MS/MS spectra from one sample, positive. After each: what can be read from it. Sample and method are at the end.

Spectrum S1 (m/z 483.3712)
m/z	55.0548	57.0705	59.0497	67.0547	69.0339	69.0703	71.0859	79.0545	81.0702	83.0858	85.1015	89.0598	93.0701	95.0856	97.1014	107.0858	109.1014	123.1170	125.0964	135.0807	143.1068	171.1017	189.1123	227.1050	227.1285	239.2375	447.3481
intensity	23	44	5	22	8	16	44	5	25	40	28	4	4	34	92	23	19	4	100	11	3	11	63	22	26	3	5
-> Low-mass fragments fit 125.0964 C8H13O+, 97.1014 C7H13+, 95.0856 C7H11+, 85.1015 C6H13+, 83.0858 C6H11+, 81.0702 C6H9+, 71.0859 C5H11+, 57.0705 C4H9+. No confident formula. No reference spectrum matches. Eluted at 8.5 min.

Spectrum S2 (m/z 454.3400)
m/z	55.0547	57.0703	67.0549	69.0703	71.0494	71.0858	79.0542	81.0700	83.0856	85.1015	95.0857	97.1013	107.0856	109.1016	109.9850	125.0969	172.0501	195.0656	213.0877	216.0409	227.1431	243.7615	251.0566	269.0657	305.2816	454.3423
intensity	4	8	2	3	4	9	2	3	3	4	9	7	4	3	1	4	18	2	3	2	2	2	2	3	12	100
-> Low-mass fragments fit 172.0501 C9H6N3O+, 107.0856 C8H11+, 97.1013 C7H13+, 95.0857 C7H11+, 85.1015 C6H13+, 71.0858 C5H11+, 57.0703 C4H9+, 55.0547 C4H7+. No confident formula. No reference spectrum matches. Eluted at 8.5 min.

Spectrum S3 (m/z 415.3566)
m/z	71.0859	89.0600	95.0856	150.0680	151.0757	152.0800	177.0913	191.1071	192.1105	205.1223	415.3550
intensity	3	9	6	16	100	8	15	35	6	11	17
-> Peaks explained: 205.1223 C13H17O2+, 191.1071 C12H15O2+, 177.0913 C11H13O2+, 151.0757 C9H11O2+, 95.0856 C7H11+. Best ion formula, uncertain: C28H47O2+. Class: Prenol lipids. Estimated probability 0.87. Eluted at 8.5 min.
Ranked candidates for C28H46O2 [M+H]+: CC(C)=CCCC(C)CCCC(C)CCCC1(C)CCc2cc(O)c(C)c(C)c2O1 28%; CC(C)=CCCC(C)CCCC(C)CCCC1(C)CCc2c(C)c(O)cc(C)c2O1 13%; not listed 59%

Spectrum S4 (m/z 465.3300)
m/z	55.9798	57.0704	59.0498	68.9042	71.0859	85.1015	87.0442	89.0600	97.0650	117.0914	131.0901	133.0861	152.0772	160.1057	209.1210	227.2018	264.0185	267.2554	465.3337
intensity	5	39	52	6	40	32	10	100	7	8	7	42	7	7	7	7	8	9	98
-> Low-mass fragments fit 133.0861 C6H13O3+, 117.0914 C6H13O2+, 89.0600 C4H9O2+, 87.0442 C4H7O2+, 85.1015 C6H13+, 71.0859 C5H11+, 59.0498 C3H7O+, 57.0704 C4H9+. No confident formula. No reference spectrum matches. Eluted at 8.5 min.

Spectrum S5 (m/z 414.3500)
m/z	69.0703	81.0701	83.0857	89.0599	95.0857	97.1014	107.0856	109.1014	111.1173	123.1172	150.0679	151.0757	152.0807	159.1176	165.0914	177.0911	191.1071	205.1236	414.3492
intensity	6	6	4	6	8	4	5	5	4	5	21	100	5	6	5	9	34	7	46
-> Low-mass fragments fit 159.1176 C12H15+, 95.0857 C7H11+, 89.0599 C4H9O2+, 81.0701 C6H9+, 69.0703 C5H9+. Ranked ion formulas (unconfirmed): C24H49NO2P+, score 0.13. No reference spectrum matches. Eluted at 8.5 min.

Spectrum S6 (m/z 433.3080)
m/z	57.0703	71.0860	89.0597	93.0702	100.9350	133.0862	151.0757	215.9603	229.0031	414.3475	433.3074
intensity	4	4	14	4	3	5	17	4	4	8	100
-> Low-mass fragments fit 133.0862 C6H13O3+, 93.0702 C7H9+, 89.0597 C4H9O2+, 71.0860 C5H11+, 57.0703 C4H9+. No confident formula. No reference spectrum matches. Eluted at 8.5 min.

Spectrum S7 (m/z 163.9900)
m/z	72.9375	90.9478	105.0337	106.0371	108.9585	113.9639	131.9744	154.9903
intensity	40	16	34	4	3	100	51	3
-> Likely inorganic or metal-containing ion. Estimated probability 0.80. Eluted at 8.5 min.

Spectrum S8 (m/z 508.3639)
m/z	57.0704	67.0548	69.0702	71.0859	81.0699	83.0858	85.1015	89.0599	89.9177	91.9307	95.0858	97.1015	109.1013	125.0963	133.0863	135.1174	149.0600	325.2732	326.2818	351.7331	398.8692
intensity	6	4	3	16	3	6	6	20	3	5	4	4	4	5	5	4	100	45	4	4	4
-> Low-mass fragments fit 133.0863 C6H13O3+, 125.0963 C8H13O+, 89.0599 C4H9O2+, 85.1015 C6H13+, 83.0858 C6H11+, 71.0859 C5H11+, 57.0704 C4H9+. Ranked ion formulas (unconfirmed): C29H50NO6+, score 0.82. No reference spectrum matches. Eluted at 8.6 min.

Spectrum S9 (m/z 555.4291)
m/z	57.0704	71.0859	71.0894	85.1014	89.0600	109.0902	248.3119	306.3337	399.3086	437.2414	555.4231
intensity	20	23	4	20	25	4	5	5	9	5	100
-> Low-mass fragments fit 89.0600 C4H9O2+, 85.1014 C6H13+, 71.0859 C5H11+, 57.0704 C4H9+. No confident formula. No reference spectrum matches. Eluted at 8.6 min.

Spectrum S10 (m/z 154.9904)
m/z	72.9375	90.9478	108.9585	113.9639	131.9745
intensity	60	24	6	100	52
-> Likely inorganic or metal-containing ion. Estimated probability 0.80. Eluted at 8.6 min.

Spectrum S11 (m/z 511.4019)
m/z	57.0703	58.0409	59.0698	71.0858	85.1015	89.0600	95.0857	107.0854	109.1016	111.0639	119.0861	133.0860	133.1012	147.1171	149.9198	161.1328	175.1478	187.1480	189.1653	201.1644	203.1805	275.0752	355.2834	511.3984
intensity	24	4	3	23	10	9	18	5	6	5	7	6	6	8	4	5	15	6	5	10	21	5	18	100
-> Low-mass fragments fit 147.1171 C11H15+, 133.1012 C10H13+, 119.0861 C9H11+, 95.0857 C7H11+, 89.0600 C4H9O2+, 85.1015 C6H13+, 71.0858 C5H11+, 57.0703 C4H9+. No confident formula. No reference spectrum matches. Eluted at 8.7 min.

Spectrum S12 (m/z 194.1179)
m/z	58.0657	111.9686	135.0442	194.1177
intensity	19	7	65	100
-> Neutral losses: C3H9N to 135.0442. Tentatively (4-carboxyphenyl)methyl-trimethylazanium, C[N+](C)(C)Cc1ccc(C(=O)O)cc1 or a related isomer (C11H16NO2, [M]+). Estimated probability 0.52. Eluted at 8.7 min.
Ranked candidates for C11H16NO2 [M]+: (4-carboxyphenyl)methyl-trimethylazanium, C[N+](C)(C)Cc1ccc(C(=O)O)cc1 35%; (3-carboxyphenyl)methyl-trimethylazanium, C[N+](C)(C)Cc1cccc(C(=O)O)c1 6%; not listed 59%

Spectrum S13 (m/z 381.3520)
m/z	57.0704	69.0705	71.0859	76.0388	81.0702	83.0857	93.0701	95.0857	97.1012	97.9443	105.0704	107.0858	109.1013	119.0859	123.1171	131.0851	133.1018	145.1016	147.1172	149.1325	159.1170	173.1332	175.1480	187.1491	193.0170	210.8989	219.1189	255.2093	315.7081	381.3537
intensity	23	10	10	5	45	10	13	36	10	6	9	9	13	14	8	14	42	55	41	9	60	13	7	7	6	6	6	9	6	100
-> Likely formula C28H48O2 ([M+H-2H2O]+, ion C28H45+). Estimated probability 0.80. Eluted at 8.8 min.

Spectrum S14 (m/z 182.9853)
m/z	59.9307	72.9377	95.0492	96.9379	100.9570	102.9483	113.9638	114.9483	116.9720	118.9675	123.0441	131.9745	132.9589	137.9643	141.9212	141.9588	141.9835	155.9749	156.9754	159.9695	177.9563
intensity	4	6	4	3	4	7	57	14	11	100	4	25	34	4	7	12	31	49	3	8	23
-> Likely inorganic or metal-containing ion. Estimated probability 0.80. Eluted at 8.8 min.

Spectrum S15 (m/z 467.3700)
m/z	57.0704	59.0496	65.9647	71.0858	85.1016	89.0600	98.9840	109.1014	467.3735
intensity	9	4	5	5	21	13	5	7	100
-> Best ion formula, uncertain: C26H52NaO5+. Estimated probability 0.54. Eluted at 8.8 min.
Ranked candidates for C26H52O5 [M+Na]+: 2-[2-[2-(2-octadec-9-enoxyethoxy)ethoxy]ethoxy]ethanol, CCCCCCCCC=CCCCCCCCCOCCOCCOCCOCCO 41%; not listed 59%

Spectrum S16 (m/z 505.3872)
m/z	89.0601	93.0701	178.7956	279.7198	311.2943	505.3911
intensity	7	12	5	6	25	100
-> Low-mass fragments fit 93.0701 C7H9+, 89.0601 C4H9O2+. Ranked ion formulas (unconfirmed): C31H53O5+, score 0.26. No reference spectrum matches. Eluted at 8.9 min.

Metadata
Organism or sample type: Homo sapiens
MS platform: Q Exactive
Method: C18 RP-UHPLC Q Exactive positive
Material: feces
Swab type: S2
Extract: 50% ethanol
Dataset: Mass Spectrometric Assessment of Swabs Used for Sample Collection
